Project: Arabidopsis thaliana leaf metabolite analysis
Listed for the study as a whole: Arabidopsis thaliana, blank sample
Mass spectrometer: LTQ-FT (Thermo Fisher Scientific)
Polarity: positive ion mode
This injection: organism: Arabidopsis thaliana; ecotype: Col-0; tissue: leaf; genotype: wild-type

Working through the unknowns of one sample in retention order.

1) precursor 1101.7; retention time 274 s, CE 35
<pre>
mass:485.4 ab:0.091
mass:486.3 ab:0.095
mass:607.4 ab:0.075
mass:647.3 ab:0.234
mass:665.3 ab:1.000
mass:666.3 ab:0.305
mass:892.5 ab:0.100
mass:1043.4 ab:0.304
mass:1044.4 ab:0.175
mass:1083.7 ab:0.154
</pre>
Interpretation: Tentatively Aureobasidin A, CCC(C)C1NC(=O)C2CCCN2C(=O)C(Cc2ccccc2)N(C)C(=O)C(Cc2ccccc2)NC(=O)C(C(C)C)N(C)C(=O)C(C(C)CC)OC(=O)C(C(C)(C)O)N(C)C(=O)C(CC(C)C)NC(=O)C(C(C)C)N(C)C1=O or a related isomer (C60H92N8O11, [M+H]+). A better scan would help confirm this.
Structure candidates for C60H92N8O11 [M+H]+, most likely first: Aureobasidin A, CCC(C)C1NC(=O)C2CCCN2C(=O)C(Cc2ccccc2)N(C)C(=O)C(Cc2ccccc2)NC(=O)C(C(C)C)N(C)C(=O)C(C(C)CC)OC(=O)C(C(C)(C)O)N(C)C(=O)C(CC(C)C)NC(=O)C(C(C)C)N(C)C1=O, p=0.52; CCC(C)C1OC(=O)C(C(C)(C)O)N(C)C(=O)C(CC(C)C)NC(=O)C(C(C)C)N(C)C(=O)C(CC(C)C)NC(=O)C2CCCN2C(=O)C(Cc2ccccc2)N(C)C(=O)C(Cc2ccccc2)NC(=O)C(C(C)C)N(C)C1=O, p=0.04; CCC(C)C1N=C(O)C2CCCN2C(=O)C(C(O)c2ccccc2)N(C)C(=O)C(Cc2ccccc2)N=C(O)C(C(C)C)N(C)C(=O)C(C(C)CC)OC(=O)C(C(C)C)N(C)C(=O)C(CC(C)C)N=C(O)C(C(C)C)N(C)C1=O, p=0.04; other, p=0.40

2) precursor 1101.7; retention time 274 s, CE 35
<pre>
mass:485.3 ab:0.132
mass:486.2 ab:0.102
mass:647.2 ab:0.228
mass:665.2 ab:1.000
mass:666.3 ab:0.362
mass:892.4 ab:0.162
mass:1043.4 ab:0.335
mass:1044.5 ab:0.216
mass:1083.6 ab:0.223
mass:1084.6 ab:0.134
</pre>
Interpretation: Tentatively Aureobasidin A, CCC(C)C1NC(=O)C2CCCN2C(=O)C(Cc2ccccc2)N(C)C(=O)C(Cc2ccccc2)NC(=O)C(C(C)C)N(C)C(=O)C(C(C)CC)OC(=O)C(C(C)(C)O)N(C)C(=O)C(CC(C)C)NC(=O)C(C(C)C)N(C)C1=O or a related isomer (C60H92N8O11, [M+H]+). A better scan would help confirm this.
Structure candidates for C60H92N8O11 [M+H]+, most likely first: Aureobasidin A, CCC(C)C1NC(=O)C2CCCN2C(=O)C(Cc2ccccc2)N(C)C(=O)C(Cc2ccccc2)NC(=O)C(C(C)C)N(C)C(=O)C(C(C)CC)OC(=O)C(C(C)(C)O)N(C)C(=O)C(CC(C)C)NC(=O)C(C(C)C)N(C)C1=O, p=0.52; CCC(C)C1OC(=O)C(C(C)(C)O)N(C)C(=O)C(CC(C)C)NC(=O)C(C(C)C)N(C)C(=O)C(CC(C)C)NC(=O)C2CCCN2C(=O)C(Cc2ccccc2)N(C)C(=O)C(Cc2ccccc2)NC(=O)C(C(C)C)N(C)C1=O, p=0.04; CCC(C)C1N=C(O)C2CCCN2C(=O)C(C(O)c2ccccc2)N(C)C(=O)C(Cc2ccccc2)N=C(O)C(C(C)C)N(C)C(=O)C(C(C)CC)OC(=O)C(C(C)C)N(C)C(=O)C(CC(C)C)N=C(O)C(C(C)C)N(C)C1=O, p=0.04; other, p=0.40

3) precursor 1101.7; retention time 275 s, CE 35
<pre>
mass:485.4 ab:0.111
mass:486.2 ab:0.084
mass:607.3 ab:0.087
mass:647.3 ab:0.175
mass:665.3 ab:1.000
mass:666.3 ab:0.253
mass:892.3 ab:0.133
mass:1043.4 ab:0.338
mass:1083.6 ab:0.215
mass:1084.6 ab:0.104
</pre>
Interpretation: Tentatively Aureobasidin A, CCC(C)C1NC(=O)C2CCCN2C(=O)C(Cc2ccccc2)N(C)C(=O)C(Cc2ccccc2)NC(=O)C(C(C)C)N(C)C(=O)C(C(C)CC)OC(=O)C(C(C)(C)O)N(C)C(=O)C(CC(C)C)NC(=O)C(C(C)C)N(C)C1=O or a related isomer (C60H92N8O11, [M+H]+). A better scan would help confirm this.
Structure candidates for C60H92N8O11 [M+H]+, most likely first: Aureobasidin A, CCC(C)C1NC(=O)C2CCCN2C(=O)C(Cc2ccccc2)N(C)C(=O)C(Cc2ccccc2)NC(=O)C(C(C)C)N(C)C(=O)C(C(C)CC)OC(=O)C(C(C)(C)O)N(C)C(=O)C(CC(C)C)NC(=O)C(C(C)C)N(C)C1=O, p=0.52; CCC(C)C1OC(=O)C(C(C)(C)O)N(C)C(=O)C(CC(C)C)NC(=O)C(C(C)C)N(C)C(=O)C(CC(C)C)NC(=O)C2CCCN2C(=O)C(Cc2ccccc2)N(C)C(=O)C(Cc2ccccc2)NC(=O)C(C(C)C)N(C)C1=O, p=0.04; CCC(C)C1N=C(O)C2CCCN2C(=O)C(C(O)c2ccccc2)N(C)C(=O)C(Cc2ccccc2)N=C(O)C(C(C)C)N(C)C(=O)C(C(C)CC)OC(=O)C(C(C)C)N(C)C(=O)C(CC(C)C)N=C(O)C(C(C)C)N(C)C1=O, p=0.04; other, p=0.40

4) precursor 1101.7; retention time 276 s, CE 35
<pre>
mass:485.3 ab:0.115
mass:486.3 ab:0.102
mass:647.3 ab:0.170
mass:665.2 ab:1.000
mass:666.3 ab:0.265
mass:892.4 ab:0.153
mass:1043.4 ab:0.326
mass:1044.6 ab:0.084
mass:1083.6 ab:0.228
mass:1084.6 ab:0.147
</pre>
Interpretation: Tentatively Aureobasidin A, CCC(C)C1NC(=O)C2CCCN2C(=O)C(Cc2ccccc2)N(C)C(=O)C(Cc2ccccc2)NC(=O)C(C(C)C)N(C)C(=O)C(C(C)CC)OC(=O)C(C(C)(C)O)N(C)C(=O)C(CC(C)C)NC(=O)C(C(C)C)N(C)C1=O or a related isomer (C60H92N8O11, [M+H]+). A better scan would help confirm this.
Structure candidates for C60H92N8O11 [M+H]+, most likely first: Aureobasidin A, CCC(C)C1NC(=O)C2CCCN2C(=O)C(Cc2ccccc2)N(C)C(=O)C(Cc2ccccc2)NC(=O)C(C(C)C)N(C)C(=O)C(C(C)CC)OC(=O)C(C(C)(C)O)N(C)C(=O)C(CC(C)C)NC(=O)C(C(C)C)N(C)C1=O, p=0.52; CCC(C)C1OC(=O)C(C(C)(C)O)N(C)C(=O)C(CC(C)C)NC(=O)C(C(C)C)N(C)C(=O)C(CC(C)C)NC(=O)C2CCCN2C(=O)C(Cc2ccccc2)N(C)C(=O)C(Cc2ccccc2)NC(=O)C(C(C)C)N(C)C1=O, p=0.04; CCC(C)C1N=C(O)C2CCCN2C(=O)C(C(O)c2ccccc2)N(C)C(=O)C(Cc2ccccc2)N=C(O)C(C(C)C)N(C)C(=O)C(C(C)CC)OC(=O)C(C(C)C)N(C)C(=O)C(CC(C)C)N=C(O)C(C(C)C)N(C)C1=O, p=0.04; other, p=0.40

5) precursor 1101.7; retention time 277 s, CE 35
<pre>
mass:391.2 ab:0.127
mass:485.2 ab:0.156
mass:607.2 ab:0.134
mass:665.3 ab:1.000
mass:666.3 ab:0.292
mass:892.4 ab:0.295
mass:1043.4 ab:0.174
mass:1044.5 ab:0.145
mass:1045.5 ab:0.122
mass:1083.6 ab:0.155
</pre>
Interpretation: Tentatively Aureobasidin A, CCC(C)C1NC(=O)C2CCCN2C(=O)C(Cc2ccccc2)N(C)C(=O)C(Cc2ccccc2)NC(=O)C(C(C)C)N(C)C(=O)C(C(C)CC)OC(=O)C(C(C)(C)O)N(C)C(=O)C(CC(C)C)NC(=O)C(C(C)C)N(C)C1=O or a related isomer (C60H92N8O11, [M+H]+). A better scan would help confirm this.
Structure candidates for C60H92N8O11 [M+H]+, most likely first: Aureobasidin A, CCC(C)C1NC(=O)C2CCCN2C(=O)C(Cc2ccccc2)N(C)C(=O)C(Cc2ccccc2)NC(=O)C(C(C)C)N(C)C(=O)C(C(C)CC)OC(=O)C(C(C)(C)O)N(C)C(=O)C(CC(C)C)NC(=O)C(C(C)C)N(C)C1=O, p=0.52; CCC(C)C1OC(=O)C(C(C)(C)O)N(C)C(=O)C(CC(C)C)NC(=O)C(C(C)C)N(C)C(=O)C(CC(C)C)NC(=O)C2CCCN2C(=O)C(Cc2ccccc2)N(C)C(=O)C(Cc2ccccc2)NC(=O)C(C(C)C)N(C)C1=O, p=0.04; CCC(C)C1N=C(O)C2CCCN2C(=O)C(C(O)c2ccccc2)N(C)C(=O)C(Cc2ccccc2)N=C(O)C(C(C)C)N(C)C(=O)C(C(C)CC)OC(=O)C(C(C)C)N(C)C(=O)C(CC(C)C)N=C(O)C(C(C)C)N(C)C1=O, p=0.04; other, p=0.40

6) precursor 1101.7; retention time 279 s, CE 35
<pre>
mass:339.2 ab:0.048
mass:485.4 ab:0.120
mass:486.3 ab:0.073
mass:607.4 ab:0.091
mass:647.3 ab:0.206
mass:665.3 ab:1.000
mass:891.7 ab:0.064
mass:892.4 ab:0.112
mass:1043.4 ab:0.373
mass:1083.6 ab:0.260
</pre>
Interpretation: Tentatively Aureobasidin A, CCC(C)C1NC(=O)C2CCCN2C(=O)C(Cc2ccccc2)N(C)C(=O)C(Cc2ccccc2)NC(=O)C(C(C)C)N(C)C(=O)C(C(C)CC)OC(=O)C(C(C)(C)O)N(C)C(=O)C(CC(C)C)NC(=O)C(C(C)C)N(C)C1=O or a related isomer (C60H92N8O11, [M+H]+). A better scan would help confirm this.
Structure candidates for C60H92N8O11 [M+H]+, most likely first: Aureobasidin A, CCC(C)C1NC(=O)C2CCCN2C(=O)C(Cc2ccccc2)N(C)C(=O)C(Cc2ccccc2)NC(=O)C(C(C)C)N(C)C(=O)C(C(C)CC)OC(=O)C(C(C)(C)O)N(C)C(=O)C(CC(C)C)NC(=O)C(C(C)C)N(C)C1=O, p=0.52; CCC(C)C1OC(=O)C(C(C)(C)O)N(C)C(=O)C(CC(C)C)NC(=O)C(C(C)C)N(C)C(=O)C(CC(C)C)NC(=O)C2CCCN2C(=O)C(Cc2ccccc2)N(C)C(=O)C(Cc2ccccc2)NC(=O)C(C(C)C)N(C)C1=O, p=0.04; CCC(C)C1N=C(O)C2CCCN2C(=O)C(C(O)c2ccccc2)N(C)C(=O)C(Cc2ccccc2)N=C(O)C(C(C)C)N(C)C(=O)C(C(C)CC)OC(=O)C(C(C)C)N(C)C(=O)C(CC(C)C)N=C(O)C(C(C)C)N(C)C1=O, p=0.04; other, p=0.40

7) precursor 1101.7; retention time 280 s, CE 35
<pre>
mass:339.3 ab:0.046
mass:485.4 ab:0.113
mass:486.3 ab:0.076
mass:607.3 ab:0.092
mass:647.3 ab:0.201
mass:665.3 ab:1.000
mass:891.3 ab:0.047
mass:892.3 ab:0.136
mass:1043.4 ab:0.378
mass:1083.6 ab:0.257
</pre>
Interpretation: Tentatively Aureobasidin A, CCC(C)C1NC(=O)C2CCCN2C(=O)C(Cc2ccccc2)N(C)C(=O)C(Cc2ccccc2)NC(=O)C(C(C)C)N(C)C(=O)C(C(C)CC)OC(=O)C(C(C)(C)O)N(C)C(=O)C(CC(C)C)NC(=O)C(C(C)C)N(C)C1=O or a related isomer (C60H92N8O11, [M+H]+). A better scan would help confirm this.
Structure candidates for C60H92N8O11 [M+H]+, most likely first: Aureobasidin A, CCC(C)C1NC(=O)C2CCCN2C(=O)C(Cc2ccccc2)N(C)C(=O)C(Cc2ccccc2)NC(=O)C(C(C)C)N(C)C(=O)C(C(C)CC)OC(=O)C(C(C)(C)O)N(C)C(=O)C(CC(C)C)NC(=O)C(C(C)C)N(C)C1=O, p=0.52; CCC(C)C1OC(=O)C(C(C)(C)O)N(C)C(=O)C(CC(C)C)NC(=O)C(C(C)C)N(C)C(=O)C(CC(C)C)NC(=O)C2CCCN2C(=O)C(Cc2ccccc2)N(C)C(=O)C(Cc2ccccc2)NC(=O)C(C(C)C)N(C)C1=O, p=0.04; CCC(C)C1N=C(O)C2CCCN2C(=O)C(C(O)c2ccccc2)N(C)C(=O)C(Cc2ccccc2)N=C(O)C(C(C)C)N(C)C(=O)C(C(C)CC)OC(=O)C(C(C)C)N(C)C(=O)C(CC(C)C)N=C(O)C(C(C)C)N(C)C1=O, p=0.04; other, p=0.40

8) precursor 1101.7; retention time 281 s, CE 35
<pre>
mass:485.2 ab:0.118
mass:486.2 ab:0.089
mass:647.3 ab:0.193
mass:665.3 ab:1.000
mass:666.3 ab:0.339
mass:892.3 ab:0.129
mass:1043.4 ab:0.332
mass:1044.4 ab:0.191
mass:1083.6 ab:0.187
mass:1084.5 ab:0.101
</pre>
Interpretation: Tentatively Aureobasidin A, CCC(C)C1NC(=O)C2CCCN2C(=O)C(Cc2ccccc2)N(C)C(=O)C(Cc2ccccc2)NC(=O)C(C(C)C)N(C)C(=O)C(C(C)CC)OC(=O)C(C(C)(C)O)N(C)C(=O)C(CC(C)C)NC(=O)C(C(C)C)N(C)C1=O or a related isomer (C60H92N8O11, [M+H]+). A better scan would help confirm this.
Structure candidates for C60H92N8O11 [M+H]+, most likely first: Aureobasidin A, CCC(C)C1NC(=O)C2CCCN2C(=O)C(Cc2ccccc2)N(C)C(=O)C(Cc2ccccc2)NC(=O)C(C(C)C)N(C)C(=O)C(C(C)CC)OC(=O)C(C(C)(C)O)N(C)C(=O)C(CC(C)C)NC(=O)C(C(C)C)N(C)C1=O, p=0.52; CCC(C)C1OC(=O)C(C(C)(C)O)N(C)C(=O)C(CC(C)C)NC(=O)C(C(C)C)N(C)C(=O)C(CC(C)C)NC(=O)C2CCCN2C(=O)C(Cc2ccccc2)N(C)C(=O)C(Cc2ccccc2)NC(=O)C(C(C)C)N(C)C1=O, p=0.04; CCC(C)C1N=C(O)C2CCCN2C(=O)C(C(O)c2ccccc2)N(C)C(=O)C(Cc2ccccc2)N=C(O)C(C(C)C)N(C)C(=O)C(C(C)CC)OC(=O)C(C(C)C)N(C)C(=O)C(CC(C)C)N=C(O)C(C(C)C)N(C)C1=O, p=0.04; other, p=0.40

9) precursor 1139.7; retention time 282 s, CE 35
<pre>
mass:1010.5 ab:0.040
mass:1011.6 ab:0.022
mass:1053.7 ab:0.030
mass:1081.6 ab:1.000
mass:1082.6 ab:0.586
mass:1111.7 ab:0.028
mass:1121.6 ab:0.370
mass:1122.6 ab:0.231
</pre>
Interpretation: Best ion formula, uncertain: C60H92KN8O11+. This ion alone may not settle the call.

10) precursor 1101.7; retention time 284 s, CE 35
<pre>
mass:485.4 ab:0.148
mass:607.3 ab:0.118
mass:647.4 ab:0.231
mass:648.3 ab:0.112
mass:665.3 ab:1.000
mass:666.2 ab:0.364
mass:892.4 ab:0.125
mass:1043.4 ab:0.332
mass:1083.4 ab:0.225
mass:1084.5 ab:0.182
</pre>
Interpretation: Tentatively Aureobasidin A, CCC(C)C1NC(=O)C2CCCN2C(=O)C(Cc2ccccc2)N(C)C(=O)C(Cc2ccccc2)NC(=O)C(C(C)C)N(C)C(=O)C(C(C)CC)OC(=O)C(C(C)(C)O)N(C)C(=O)C(CC(C)C)NC(=O)C(C(C)C)N(C)C1=O or a related isomer (C60H92N8O11, [M+H]+). A better scan would help confirm this.
Structure candidates for C60H92N8O11 [M+H]+, most likely first: Aureobasidin A, CCC(C)C1NC(=O)C2CCCN2C(=O)C(Cc2ccccc2)N(C)C(=O)C(Cc2ccccc2)NC(=O)C(C(C)C)N(C)C(=O)C(C(C)CC)OC(=O)C(C(C)(C)O)N(C)C(=O)C(CC(C)C)NC(=O)C(C(C)C)N(C)C1=O, p=0.52; CCC(C)C1OC(=O)C(C(C)(C)O)N(C)C(=O)C(CC(C)C)NC(=O)C(C(C)C)N(C)C(=O)C(CC(C)C)NC(=O)C2CCCN2C(=O)C(Cc2ccccc2)N(C)C(=O)C(Cc2ccccc2)NC(=O)C(C(C)C)N(C)C1=O, p=0.04; CCC(C)C1N=C(O)C2CCCN2C(=O)C(C(O)c2ccccc2)N(C)C(=O)C(Cc2ccccc2)N=C(O)C(C(C)C)N(C)C(=O)C(C(C)CC)OC(=O)C(C(C)C)N(C)C(=O)C(CC(C)C)N=C(O)C(C(C)C)N(C)C1=O, p=0.04; other, p=0.40

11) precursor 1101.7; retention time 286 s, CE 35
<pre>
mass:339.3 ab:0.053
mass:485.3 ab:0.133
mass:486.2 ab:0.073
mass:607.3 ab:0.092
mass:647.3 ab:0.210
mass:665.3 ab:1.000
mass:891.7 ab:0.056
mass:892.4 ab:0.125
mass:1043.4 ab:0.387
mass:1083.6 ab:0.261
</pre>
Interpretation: Tentatively Aureobasidin A, CCC(C)C1NC(=O)C2CCCN2C(=O)C(Cc2ccccc2)N(C)C(=O)C(Cc2ccccc2)NC(=O)C(C(C)C)N(C)C(=O)C(C(C)CC)OC(=O)C(C(C)(C)O)N(C)C(=O)C(CC(C)C)NC(=O)C(C(C)C)N(C)C1=O or a related isomer (C60H92N8O11, [M+H]+).
Structure candidates for C60H92N8O11 [M+H]+, most likely first: Aureobasidin A, CCC(C)C1NC(=O)C2CCCN2C(=O)C(Cc2ccccc2)N(C)C(=O)C(Cc2ccccc2)NC(=O)C(C(C)C)N(C)C(=O)C(C(C)CC)OC(=O)C(C(C)(C)O)N(C)C(=O)C(CC(C)C)NC(=O)C(C(C)C)N(C)C1=O, p=0.62; other, p=0.38

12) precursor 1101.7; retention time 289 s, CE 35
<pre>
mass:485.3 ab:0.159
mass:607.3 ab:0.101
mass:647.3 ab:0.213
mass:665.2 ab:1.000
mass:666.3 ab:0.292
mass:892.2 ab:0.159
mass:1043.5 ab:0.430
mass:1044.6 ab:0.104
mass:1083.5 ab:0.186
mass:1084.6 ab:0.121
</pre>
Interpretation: Tentatively Aureobasidin A, CCC(C)C1NC(=O)C2CCCN2C(=O)C(Cc2ccccc2)N(C)C(=O)C(Cc2ccccc2)NC(=O)C(C(C)C)N(C)C(=O)C(C(C)CC)OC(=O)C(C(C)(C)O)N(C)C(=O)C(CC(C)C)NC(=O)C(C(C)C)N(C)C1=O or a related isomer (C60H92N8O11, [M+H]+).
Structure candidates for C60H92N8O11 [M+H]+, most likely first: Aureobasidin A, CCC(C)C1NC(=O)C2CCCN2C(=O)C(Cc2ccccc2)N(C)C(=O)C(Cc2ccccc2)NC(=O)C(C(C)C)N(C)C(=O)C(C(C)CC)OC(=O)C(C(C)(C)O)N(C)C(=O)C(CC(C)C)NC(=O)C(C(C)C)N(C)C1=O, p=0.56; other, p=0.44

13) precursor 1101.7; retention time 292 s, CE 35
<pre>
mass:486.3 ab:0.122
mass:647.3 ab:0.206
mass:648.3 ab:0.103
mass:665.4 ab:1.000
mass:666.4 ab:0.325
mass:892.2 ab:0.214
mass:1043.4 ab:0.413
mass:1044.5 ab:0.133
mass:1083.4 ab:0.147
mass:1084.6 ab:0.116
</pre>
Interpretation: Tentatively Aureobasidin A, CCC(C)C1NC(=O)C2CCCN2C(=O)C(Cc2ccccc2)N(C)C(=O)C(Cc2ccccc2)NC(=O)C(C(C)C)N(C)C(=O)C(C(C)CC)OC(=O)C(C(C)(C)O)N(C)C(=O)C(CC(C)C)NC(=O)C(C(C)C)N(C)C1=O or a related isomer (C60H92N8O11, [M+H]+).

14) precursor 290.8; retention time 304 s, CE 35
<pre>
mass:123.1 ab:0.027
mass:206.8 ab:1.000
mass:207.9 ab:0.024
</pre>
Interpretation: Likely inorganic or metal-containing ion.

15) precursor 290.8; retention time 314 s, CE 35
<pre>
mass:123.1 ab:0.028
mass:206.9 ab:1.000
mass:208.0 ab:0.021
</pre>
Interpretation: Likely inorganic or metal-containing ion.

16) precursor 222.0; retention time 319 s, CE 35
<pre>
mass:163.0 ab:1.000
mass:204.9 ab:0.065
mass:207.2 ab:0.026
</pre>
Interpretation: Likely inorganic or metal-containing ion.

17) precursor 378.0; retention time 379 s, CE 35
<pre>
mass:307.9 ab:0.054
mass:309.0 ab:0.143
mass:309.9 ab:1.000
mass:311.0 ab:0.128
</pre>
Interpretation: Likely inorganic or metal-containing ion.

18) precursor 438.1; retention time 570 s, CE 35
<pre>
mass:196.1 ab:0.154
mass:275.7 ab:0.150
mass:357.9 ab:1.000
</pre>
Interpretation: Likely inorganic or metal-containing ion.

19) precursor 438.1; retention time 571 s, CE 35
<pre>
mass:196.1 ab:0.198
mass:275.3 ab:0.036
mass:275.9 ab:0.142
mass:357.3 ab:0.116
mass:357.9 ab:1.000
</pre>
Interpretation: Likely inorganic or metal-containing ion.

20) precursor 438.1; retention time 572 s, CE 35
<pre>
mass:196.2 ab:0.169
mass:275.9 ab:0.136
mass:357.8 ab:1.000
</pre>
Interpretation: Likely inorganic or metal-containing ion.

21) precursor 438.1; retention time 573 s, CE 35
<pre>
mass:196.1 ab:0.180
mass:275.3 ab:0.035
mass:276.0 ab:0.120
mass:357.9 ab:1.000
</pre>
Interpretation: Likely inorganic or metal-containing ion.

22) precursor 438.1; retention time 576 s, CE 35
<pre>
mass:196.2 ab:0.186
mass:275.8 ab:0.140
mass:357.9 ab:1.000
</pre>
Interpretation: Likely inorganic or metal-containing ion.

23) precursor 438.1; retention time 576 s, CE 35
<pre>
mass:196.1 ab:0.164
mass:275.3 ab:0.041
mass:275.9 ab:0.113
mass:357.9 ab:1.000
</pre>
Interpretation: Likely inorganic or metal-containing ion.

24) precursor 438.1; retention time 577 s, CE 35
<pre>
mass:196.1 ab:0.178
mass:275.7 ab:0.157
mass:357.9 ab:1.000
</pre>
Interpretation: Likely inorganic or metal-containing ion.

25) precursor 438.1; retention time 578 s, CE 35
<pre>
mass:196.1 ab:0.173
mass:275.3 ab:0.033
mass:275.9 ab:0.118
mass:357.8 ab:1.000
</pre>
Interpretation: Likely inorganic or metal-containing ion. A better scan would help confirm this.

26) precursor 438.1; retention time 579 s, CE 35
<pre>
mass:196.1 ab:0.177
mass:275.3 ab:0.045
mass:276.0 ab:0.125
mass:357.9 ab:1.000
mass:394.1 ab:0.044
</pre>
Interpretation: Likely inorganic or metal-containing ion. A better scan would help confirm this.

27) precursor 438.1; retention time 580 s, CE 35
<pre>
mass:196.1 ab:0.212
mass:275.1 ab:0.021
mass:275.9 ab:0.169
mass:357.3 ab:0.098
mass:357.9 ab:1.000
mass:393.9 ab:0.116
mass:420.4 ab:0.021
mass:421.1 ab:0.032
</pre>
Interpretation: Likely inorganic or metal-containing ion. A better scan would help confirm this.

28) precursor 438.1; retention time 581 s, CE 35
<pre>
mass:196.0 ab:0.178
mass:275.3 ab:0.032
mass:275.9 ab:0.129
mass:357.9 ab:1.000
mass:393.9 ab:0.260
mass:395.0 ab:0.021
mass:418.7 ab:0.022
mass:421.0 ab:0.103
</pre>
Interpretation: Likely inorganic or metal-containing ion.

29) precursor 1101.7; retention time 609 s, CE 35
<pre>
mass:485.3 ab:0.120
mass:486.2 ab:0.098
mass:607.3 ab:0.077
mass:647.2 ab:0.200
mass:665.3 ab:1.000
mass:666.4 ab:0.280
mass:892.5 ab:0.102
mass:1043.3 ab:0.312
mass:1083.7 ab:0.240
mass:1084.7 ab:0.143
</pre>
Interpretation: Tentatively Aureobasidin A, CCC(C)C1NC(=O)C2CCCN2C(=O)C(Cc2ccccc2)N(C)C(=O)C(Cc2ccccc2)NC(=O)C(C(C)C)N(C)C(=O)C(C(C)CC)OC(=O)C(C(C)(C)O)N(C)C(=O)C(CC(C)C)NC(=O)C(C(C)C)N(C)C1=O or a related isomer (C60H92N8O11, [M+H]+). A better scan would help confirm this.
Structure candidates for C60H92N8O11 [M+H]+, most likely first: Aureobasidin A, CCC(C)C1NC(=O)C2CCCN2C(=O)C(Cc2ccccc2)N(C)C(=O)C(Cc2ccccc2)NC(=O)C(C(C)C)N(C)C(=O)C(C(C)CC)OC(=O)C(C(C)(C)O)N(C)C(=O)C(CC(C)C)NC(=O)C(C(C)C)N(C)C1=O, p=0.52; CCC(C)C1OC(=O)C(C(C)(C)O)N(C)C(=O)C(CC(C)C)NC(=O)C(C(C)C)N(C)C(=O)C(CC(C)C)NC(=O)C2CCCN2C(=O)C(Cc2ccccc2)N(C)C(=O)C(Cc2ccccc2)NC(=O)C(C(C)C)N(C)C1=O, p=0.04; other, p=0.44

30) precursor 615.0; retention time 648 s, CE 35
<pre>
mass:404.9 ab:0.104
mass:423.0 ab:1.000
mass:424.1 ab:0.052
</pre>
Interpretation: Likely inorganic or metal-containing ion. A better scan would help confirm this.
